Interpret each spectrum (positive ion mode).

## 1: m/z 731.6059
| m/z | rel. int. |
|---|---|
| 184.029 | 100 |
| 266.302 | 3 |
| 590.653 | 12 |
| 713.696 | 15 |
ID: Ion formula probably C41H84N2O6P+. This scan alone may not settle the call. Estimated probability 0.90. Elutes at 54.9 min.
Peaks: 184.029 = C8H9O3P+•

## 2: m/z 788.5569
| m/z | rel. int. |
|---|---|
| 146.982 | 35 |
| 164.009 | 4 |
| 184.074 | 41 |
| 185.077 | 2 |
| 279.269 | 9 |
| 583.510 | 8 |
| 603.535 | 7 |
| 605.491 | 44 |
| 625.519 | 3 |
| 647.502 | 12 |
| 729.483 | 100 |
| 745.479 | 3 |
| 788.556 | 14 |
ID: Probably PC O-36:5, C44H80NO7P, as [M+Na]+. Estimated probability 0.90. Elutes at 55.0 min.
Peaks: 788.556 = C44H80NNaO7P+ precursor; 729.483 = C41H71NaO7P+ (loss of C3H9N); 583.510 = C39H67O3+; 279.269 = C19H35O+; 164.009 = C2H8NNaO4P+; 146.982 = C2H5NaO4P+

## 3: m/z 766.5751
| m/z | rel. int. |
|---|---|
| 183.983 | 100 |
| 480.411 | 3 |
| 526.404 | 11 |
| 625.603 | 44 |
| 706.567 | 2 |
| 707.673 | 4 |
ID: Ion formula probably C44H81NO7P+. Much of the strong signal is not assigned to this ion. Elutes at 55.1 min.

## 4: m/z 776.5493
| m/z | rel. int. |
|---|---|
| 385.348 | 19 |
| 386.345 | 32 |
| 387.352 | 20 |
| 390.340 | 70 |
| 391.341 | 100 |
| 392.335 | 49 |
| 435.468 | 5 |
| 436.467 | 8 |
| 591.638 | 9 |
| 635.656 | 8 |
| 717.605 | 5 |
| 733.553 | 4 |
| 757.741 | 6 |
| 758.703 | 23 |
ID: Ion formula probably C45H77NO7P+. The selected precursor is its M+2 isotope peak. Elutes at 55.2 min.

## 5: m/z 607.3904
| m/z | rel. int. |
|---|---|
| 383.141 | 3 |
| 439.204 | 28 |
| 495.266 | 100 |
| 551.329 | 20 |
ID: Likely formula C38H55O4P ([M+H]+, ion C38H56O4P+). Estimated probability 0.88. Elutes at 55.2 min.
Possible structures for C38H55O4P [M+H]+ (probability): CC(C)(C)c1ccc(OP(=O)(Oc2ccc(C(C)(C)C)cc2C(C)(C)C)Oc2ccc(C(C)(C)C)cc2C(C)(C)C)cc1 (in silico) 0.16; (2-tert-butylphenyl) bis(2,4-ditert-butylphenyl) phosphate, CC(C)(C)c1ccc(OP(=O)(Oc2ccccc2C(C)(C)C)Oc2ccc(C(C)(C)C)cc2C(C)(C)C)c(C(C)(C)C)c1 0.04; something else 0.80
Peaks: 551.329 = C34H48O4P+ (loss of C4H8); 495.266 = C30H40O4P+; 439.204 = C26H32O4P+

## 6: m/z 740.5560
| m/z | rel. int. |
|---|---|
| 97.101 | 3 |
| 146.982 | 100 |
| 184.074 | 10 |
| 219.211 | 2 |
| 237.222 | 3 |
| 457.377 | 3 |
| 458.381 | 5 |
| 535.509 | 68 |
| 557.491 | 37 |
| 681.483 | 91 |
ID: Tentatively the lipid PC O-32:1 (C40H80NO7P, [M+Na]+). Estimated probability 0.55. Elutes at 55.3 min.
Peaks: 681.483 = C37H71NaO7P+ (loss of C3H9N); 535.509 = C35H67O3+; 146.982 = C2H5NaO4P+

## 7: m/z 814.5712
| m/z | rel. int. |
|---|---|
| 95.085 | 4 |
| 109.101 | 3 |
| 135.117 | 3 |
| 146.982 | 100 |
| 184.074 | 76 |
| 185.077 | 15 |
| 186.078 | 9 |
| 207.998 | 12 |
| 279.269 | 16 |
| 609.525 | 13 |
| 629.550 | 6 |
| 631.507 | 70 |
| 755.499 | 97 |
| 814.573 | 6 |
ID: Probably PC O-38:6, C46H82NO7P, as [M+Na]+. Estimated probability 0.77. Elutes at 55.3 min.
Peaks: 814.573 = C46H82NNaO7P+ precursor; 755.499 = C43H73NaO7P+ (loss of C3H9N); 609.525 = C41H69O3+; 279.269 = C19H35O+; 207.998 = C3H8NNaO6P+; 146.982 = C2H5NaO4P+; 95.085 = C7H11+

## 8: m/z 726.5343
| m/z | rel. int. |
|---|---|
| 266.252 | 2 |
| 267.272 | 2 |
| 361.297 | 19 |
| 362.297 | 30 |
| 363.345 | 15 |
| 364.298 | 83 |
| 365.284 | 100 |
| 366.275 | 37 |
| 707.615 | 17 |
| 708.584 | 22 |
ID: Ion formula probably C41H75NO7P+. The selected precursor is its M+2 isotope peak. Estimated probability 0.61. Elutes at 55.3 min.

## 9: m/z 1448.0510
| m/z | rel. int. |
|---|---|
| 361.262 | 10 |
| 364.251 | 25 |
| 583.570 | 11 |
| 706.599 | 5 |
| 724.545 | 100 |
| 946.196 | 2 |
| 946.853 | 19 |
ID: The ion is C82H149N2O14P2+. Another ion of the same compound would help confirm this. Much of the strong signal is not assigned to this ion. Elutes at 55.3 min.

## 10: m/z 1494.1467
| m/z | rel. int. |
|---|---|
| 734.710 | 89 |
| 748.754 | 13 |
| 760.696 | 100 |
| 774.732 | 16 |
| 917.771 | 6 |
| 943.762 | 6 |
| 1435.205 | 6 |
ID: Ion formula probably C80H164N2NaO16P2+. Another ion of the same compound would help confirm this. Much of the strong signal is not assigned to this ion. Elutes at 55.4 min.

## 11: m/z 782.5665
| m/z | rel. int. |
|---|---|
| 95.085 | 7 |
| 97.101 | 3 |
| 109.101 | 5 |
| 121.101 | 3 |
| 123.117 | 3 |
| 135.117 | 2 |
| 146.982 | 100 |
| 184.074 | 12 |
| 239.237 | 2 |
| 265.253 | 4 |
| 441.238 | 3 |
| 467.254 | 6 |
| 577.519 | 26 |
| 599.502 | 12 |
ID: Probably PC 34:1, C42H82NO8P, as [M+Na]+. Estimated probability 0.89. Elutes at 55.4 min.
Peaks: 467.254 = C23H41NaO6P+; 146.982 = C2H5NaO4P+; 109.101 = C8H13+; 95.085 = C7H11+

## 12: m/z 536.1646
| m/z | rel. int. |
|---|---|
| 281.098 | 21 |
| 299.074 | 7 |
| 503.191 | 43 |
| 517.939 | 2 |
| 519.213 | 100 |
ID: Likely siloxane background ion. This scan alone may not settle the call. Estimated probability 0.93. Elutes at 55.4 min.

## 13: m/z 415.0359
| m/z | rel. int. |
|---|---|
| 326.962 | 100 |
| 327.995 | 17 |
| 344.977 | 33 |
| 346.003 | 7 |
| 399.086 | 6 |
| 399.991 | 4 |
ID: Likely inorganic or metal-containing ion. This scan alone may not settle the call. Estimated probability 0.78. Elutes at 55.5 min.

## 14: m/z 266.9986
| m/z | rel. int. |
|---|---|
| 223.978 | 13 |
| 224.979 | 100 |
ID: Likely inorganic or metal-containing ion. This scan alone may not settle the call. Estimated probability 0.78. Elutes at 55.5 min.

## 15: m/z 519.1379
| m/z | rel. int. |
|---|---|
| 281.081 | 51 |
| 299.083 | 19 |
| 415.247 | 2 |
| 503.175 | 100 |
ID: Likely siloxane background ion. This scan alone may not settle the call. Estimated probability 0.93. Elutes at 55.6 min.

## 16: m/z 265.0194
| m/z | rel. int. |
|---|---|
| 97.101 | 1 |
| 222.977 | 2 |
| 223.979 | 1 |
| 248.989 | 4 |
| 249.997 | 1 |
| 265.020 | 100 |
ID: Likely inorganic or metal-containing ion. Estimated probability 0.80. Elutes at 55.6 min.

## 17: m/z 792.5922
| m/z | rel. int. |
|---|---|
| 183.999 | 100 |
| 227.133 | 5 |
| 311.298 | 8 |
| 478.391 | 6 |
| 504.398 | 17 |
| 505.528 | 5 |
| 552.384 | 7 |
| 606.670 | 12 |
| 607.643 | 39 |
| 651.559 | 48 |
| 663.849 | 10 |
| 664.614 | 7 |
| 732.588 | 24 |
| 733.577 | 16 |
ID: Ion formula probably C46H83NO7P+. This scan alone may not settle the call. Elutes at 55.6 min.

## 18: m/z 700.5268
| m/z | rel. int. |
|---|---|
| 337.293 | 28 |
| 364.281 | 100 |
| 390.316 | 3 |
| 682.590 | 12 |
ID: The ion is C39H75NO7P+. This scan alone may not settle the call. Elutes at 55.7 min.

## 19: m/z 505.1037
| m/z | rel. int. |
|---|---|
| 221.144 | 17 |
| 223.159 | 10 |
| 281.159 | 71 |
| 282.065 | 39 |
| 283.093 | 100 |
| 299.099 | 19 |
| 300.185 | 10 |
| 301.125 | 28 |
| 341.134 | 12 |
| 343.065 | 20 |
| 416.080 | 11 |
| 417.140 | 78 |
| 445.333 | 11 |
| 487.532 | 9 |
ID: Likely siloxane background ion. This scan alone may not settle the call. Estimated probability 0.93. Elutes at 55.7 min.

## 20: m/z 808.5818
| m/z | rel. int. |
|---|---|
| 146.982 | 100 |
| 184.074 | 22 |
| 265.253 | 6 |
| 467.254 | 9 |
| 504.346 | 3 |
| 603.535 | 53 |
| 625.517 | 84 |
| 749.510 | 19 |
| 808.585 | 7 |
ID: Tentatively the lipid PC 36:2 (C44H84NO8P, [M+Na]+). This scan alone may not settle the call. Estimated probability 0.60. Elutes at 56.1 min.
Peaks: 808.585 = C44H84NNaO8P+ precursor; 749.510 = C41H75NaO8P+ (loss of C3H9N); 467.254 = C23H41NaO6P+; 265.253 = C18H33O+; 146.982 = C2H5NaO4P+

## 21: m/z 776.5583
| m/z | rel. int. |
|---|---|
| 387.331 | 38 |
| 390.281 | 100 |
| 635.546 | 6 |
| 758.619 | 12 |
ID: Ion formula probably C45H79NO7P+. This scan alone may not settle the call. Elutes at 56.1 min.

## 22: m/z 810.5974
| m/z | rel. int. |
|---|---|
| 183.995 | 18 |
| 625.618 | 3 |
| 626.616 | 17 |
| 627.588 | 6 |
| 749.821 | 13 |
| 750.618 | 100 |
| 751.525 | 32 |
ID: Tentatively the lipid PC 38:4 (C46H84NO8P, [M+H]+). This scan alone may not settle the call. Estimated probability 0.65. Elutes at 56.3 min.

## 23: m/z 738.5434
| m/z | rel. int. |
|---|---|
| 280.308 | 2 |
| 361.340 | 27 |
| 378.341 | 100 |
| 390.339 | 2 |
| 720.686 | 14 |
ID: The ion is C42H77NO7P+. This scan alone may not settle the call. Estimated probability 0.98. Elutes at 56.4 min.

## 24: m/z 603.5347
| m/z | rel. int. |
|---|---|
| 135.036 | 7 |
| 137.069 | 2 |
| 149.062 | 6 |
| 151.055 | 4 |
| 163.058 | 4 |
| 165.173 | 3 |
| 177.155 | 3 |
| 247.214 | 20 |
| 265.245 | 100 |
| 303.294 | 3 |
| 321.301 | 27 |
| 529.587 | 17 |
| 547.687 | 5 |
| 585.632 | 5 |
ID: Ion formula probably C39H71O4+. This scan alone may not settle the call. Much of the strong signal is not assigned to this ion. Elutes at 56.5 min.

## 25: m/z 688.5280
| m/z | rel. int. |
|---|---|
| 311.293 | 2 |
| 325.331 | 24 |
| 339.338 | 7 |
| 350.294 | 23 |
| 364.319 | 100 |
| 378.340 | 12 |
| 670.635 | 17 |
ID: The ion is C38H75NO7P+. This scan alone may not settle the call. Elutes at 56.5 min.

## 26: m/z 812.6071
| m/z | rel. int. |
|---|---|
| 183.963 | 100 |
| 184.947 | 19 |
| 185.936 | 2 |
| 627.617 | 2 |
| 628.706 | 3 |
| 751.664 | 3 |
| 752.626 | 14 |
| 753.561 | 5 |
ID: Tentatively the lipid PC 38:4 (C46H84NO8P, [M+H]+). The selected precursor is its M+2 isotope peak. Estimated probability 0.55. Elutes at 56.6 min.

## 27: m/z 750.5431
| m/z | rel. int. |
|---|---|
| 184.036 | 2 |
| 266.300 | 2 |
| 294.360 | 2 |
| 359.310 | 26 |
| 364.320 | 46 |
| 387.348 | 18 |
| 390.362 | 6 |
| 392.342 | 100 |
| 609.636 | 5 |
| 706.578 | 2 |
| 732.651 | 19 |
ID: The ion is C43H77NO7P+. Class: Glycerophospholipids. This scan alone may not settle the call. Estimated probability 0.98. Elutes at 56.6 min.
Peaks: 387.348 = C23H47O4+; 364.320 = C23H42NO2+

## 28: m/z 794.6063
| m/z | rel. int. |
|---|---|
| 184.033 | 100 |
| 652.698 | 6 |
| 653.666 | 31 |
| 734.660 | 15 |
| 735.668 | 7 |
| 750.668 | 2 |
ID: Ion formula probably C46H85NO7P+. This scan alone may not settle the call. Much of the strong signal is not assigned to this ion. Elutes at 56.7 min.

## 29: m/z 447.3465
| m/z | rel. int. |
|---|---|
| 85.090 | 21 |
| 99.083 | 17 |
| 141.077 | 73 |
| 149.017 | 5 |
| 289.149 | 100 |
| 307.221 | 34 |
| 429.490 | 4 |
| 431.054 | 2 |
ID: Ion formula probably C28H47O4+. This scan alone may not settle the call. Much of the strong signal is not assigned to this ion. Elutes at 57.0 min.

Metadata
Organism or sample type: Homo sapiens
Instrument: LTQ Orbitrap Velos
Time: 18 hours
Material: Calu-3 2B4 cells
Method: lipidomics, positive mode
Treatment: icMERS-CoV infection
Title: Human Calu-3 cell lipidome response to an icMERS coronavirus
